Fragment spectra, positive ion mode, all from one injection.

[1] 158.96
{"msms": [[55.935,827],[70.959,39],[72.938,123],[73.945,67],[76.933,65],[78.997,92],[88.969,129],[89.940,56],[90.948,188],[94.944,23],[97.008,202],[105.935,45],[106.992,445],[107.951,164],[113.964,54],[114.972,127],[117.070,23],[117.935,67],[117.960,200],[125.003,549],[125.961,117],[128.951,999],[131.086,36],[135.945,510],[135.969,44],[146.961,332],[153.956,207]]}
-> Reads as inorganic or metal-containing ion. (p = 0.80). RT 208 s.

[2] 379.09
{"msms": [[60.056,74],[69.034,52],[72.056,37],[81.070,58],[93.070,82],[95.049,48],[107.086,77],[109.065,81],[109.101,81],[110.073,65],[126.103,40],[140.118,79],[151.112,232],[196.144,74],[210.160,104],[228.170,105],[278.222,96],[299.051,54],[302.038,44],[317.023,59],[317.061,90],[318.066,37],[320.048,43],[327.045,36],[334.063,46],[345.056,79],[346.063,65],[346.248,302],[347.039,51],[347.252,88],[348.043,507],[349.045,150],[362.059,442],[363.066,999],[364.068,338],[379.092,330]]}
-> By mass alone: 140.118 C7H14N3+, 109.101 C8H13+, 109.065 C7H9O+, 107.086 C8H11+, 93.070 C7H9+, 81.070 C6H9+, 69.034 C4H5O+. No confident formula. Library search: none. RT 208 s.

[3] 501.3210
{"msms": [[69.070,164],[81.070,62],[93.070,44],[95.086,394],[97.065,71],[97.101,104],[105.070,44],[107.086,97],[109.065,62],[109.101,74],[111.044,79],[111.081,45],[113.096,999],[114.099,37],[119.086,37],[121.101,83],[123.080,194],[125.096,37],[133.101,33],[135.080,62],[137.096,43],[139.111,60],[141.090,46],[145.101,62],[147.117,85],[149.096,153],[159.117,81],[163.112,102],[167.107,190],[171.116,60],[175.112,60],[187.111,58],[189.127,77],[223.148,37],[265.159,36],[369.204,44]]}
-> By mass alone: 171.116 C13H15+, 159.117 C12H15+, 147.117 C11H15+, 145.101 C11H13+, 113.096 C7H13O+, 109.101 C8H13+, 107.086 C8H11+, 97.101 C7H13+, 97.065 C6H9O+, 95.086 C7H11+, 81.070 C6H9+, 69.070 C5H9+. No confident formula. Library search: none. RT 209 s.

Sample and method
Organism or sample type: Euphorbiaceae
Instrument: Q-Exactive Plus
Preparation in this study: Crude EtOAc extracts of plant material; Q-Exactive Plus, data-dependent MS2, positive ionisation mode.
Run details: setting: New Caledonia; material: plant crude extract; extract: ethyl acetate; method: Q-Exactive Plus, ddMS2, positive mode
Study: New Caledonian Euphorbiaceae part1
